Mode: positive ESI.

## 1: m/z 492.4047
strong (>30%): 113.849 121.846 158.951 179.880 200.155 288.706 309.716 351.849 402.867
Tentative composition C30H54NO4+. A better scan would help confirm this. Some main peaks are unassigned, so the spectrum may be mixed. tR 1137 s. Energy setting: 23.

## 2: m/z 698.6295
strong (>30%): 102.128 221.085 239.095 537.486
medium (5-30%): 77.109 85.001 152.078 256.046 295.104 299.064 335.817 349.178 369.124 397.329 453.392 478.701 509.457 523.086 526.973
The ion is C42H84NO6+. A better scan would help confirm this. tR 1137 s. Energy setting: 23.

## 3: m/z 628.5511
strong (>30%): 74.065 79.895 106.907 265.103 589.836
The ion is C37H74NO6+. A better scan would help confirm this. Some main peaks are unassigned, so the spectrum may be mixed. tR 1137 s. Energy setting: 23.

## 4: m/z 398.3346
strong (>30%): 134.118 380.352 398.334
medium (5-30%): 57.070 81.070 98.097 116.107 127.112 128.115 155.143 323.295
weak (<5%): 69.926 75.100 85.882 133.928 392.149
The ion is C24H45O4+. The selected precursor is its M+1 isotope peak. The spectrum may be mixed. tR 1139 s. Energy setting: 23.

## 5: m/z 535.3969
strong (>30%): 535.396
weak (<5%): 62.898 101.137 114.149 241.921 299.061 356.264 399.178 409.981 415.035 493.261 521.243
Tentative composition C30H56NaO6+. This ion alone may not settle the call. tR 1139 s. Energy setting: 23.

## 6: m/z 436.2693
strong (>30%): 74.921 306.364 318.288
Tentative composition C24H38NO6+. Some main peaks are unassigned, so the spectrum may be mixed. tR 1139 s. Energy setting: 23.

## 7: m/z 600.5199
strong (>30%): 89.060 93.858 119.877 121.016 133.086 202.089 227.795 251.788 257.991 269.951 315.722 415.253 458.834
Tentative composition C35H70NO6+. The call may need more than this one scan. Some main peaks are unassigned, so the spectrum may be mixed. tR 1140 s. Energy setting: 23.

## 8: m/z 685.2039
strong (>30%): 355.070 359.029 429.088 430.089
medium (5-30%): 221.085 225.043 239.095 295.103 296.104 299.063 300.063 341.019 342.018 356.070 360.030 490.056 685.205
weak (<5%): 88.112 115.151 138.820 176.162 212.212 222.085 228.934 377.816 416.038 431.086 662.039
Reads as siloxane background ion. tR 1141 s. Energy setting: 23.

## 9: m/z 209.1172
strong (>30%): 135.080 [C9H11O+] 209.117 [C12H17O3+ precursor]
weak (<5%): 149.023
C12H17O3+; most likely C12H16O3 as [M+H]+. No structure assigned. tR 1141 s. Energy setting: 23.

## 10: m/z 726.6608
strong (>30%): 102.128
medium (5-30%): 95.938 108.980 172.078 184.184 260.179 284.108 344.225 391.827 509.456 [C32H61O4+] 523.168 537.487 [C34H65O4+] 679.611 703.803
Tentative composition C44H88NO6+. tR 1141 s. Energy setting: 23.

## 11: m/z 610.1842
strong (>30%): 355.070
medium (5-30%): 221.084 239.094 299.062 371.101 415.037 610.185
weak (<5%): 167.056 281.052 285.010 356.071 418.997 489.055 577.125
Reads as siloxane background ion. tR 1143 s. Energy setting: 23.

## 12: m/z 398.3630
strong (>30%): 116.107 [C6H14NO+] 134.118 [C6H16NO2+] 380.353 [C24H46NO2+] 398.363 [C24H48NO3+ precursor]
medium (5-30%): 57.070 [C4H9+] 65.095 71.086 [C5H11+] 73.905 81.070 [C6H9+] 122.848 127.112 [C8H15O+] 128.115 133.108 155.143 [C10H19O+] 156.147 263.802 323.294 [C21H39O2+]
Tentatively the lipid FA 18:1 amide of diisopropanolamine (C24H47NO3, [M+H]+). tR 1143 s. Energy setting: 23.

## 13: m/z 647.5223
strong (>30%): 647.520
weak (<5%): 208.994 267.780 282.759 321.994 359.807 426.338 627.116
The ion is C38H72NaO6+. This ion alone may not settle the call. tR 1144 s. Energy setting: 23.

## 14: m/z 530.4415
strong (>30%): 266.175 [C15H24NO3+] 369.300 [C22H41O4+] 498.395
medium (5-30%): 59.046 122.867 195.091 267.109 427.485 511.010
The ion is C30H60NO6+. A better scan would help confirm this. tR 1145 s. Energy setting: 23.

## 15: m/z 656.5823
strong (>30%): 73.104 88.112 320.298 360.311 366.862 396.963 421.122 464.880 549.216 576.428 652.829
Tentative composition C39H78NO6+. Some main peaks are unassigned, so the spectrum may be mixed. tR 1146 s. Energy setting: 23.

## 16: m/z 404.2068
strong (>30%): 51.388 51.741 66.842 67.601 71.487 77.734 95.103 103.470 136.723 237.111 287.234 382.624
Tentative composition C22H30NO6+. Some main peaks are unassigned, so the spectrum may be mixed. tR 1146 s. Energy setting: 23.

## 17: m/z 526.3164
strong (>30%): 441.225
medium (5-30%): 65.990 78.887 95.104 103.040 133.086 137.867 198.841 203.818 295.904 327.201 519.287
Tentative composition C31H44NO6+. The call may need more than this one scan. tR 1146 s. Energy setting: 23.

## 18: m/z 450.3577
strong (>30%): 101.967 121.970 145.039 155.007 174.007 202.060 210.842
Tentative composition C27H48NO4+. A better scan would help confirm this. Some main peaks are unassigned, so the spectrum may be mixed. tR 1147 s. Energy setting: 23.

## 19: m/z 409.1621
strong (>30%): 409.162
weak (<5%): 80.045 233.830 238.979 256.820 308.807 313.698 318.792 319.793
Tentative composition C22H26NaO6+. This ion alone may not settle the call. tR 1147 s. Energy setting: 23.

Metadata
Source: Homo sapiens
Instrument: Thermo Orbitrap Exploris 240
Preparation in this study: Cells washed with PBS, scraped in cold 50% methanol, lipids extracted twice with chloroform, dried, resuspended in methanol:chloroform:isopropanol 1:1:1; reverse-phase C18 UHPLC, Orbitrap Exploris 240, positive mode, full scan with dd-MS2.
Run details: treatment: mock infection; strain: HFF-hTERT fibroblasts; time: 48 hours post infection; material: cultured fibroblast cells; sample source: Primary human fibroblast cells (HFF)
Data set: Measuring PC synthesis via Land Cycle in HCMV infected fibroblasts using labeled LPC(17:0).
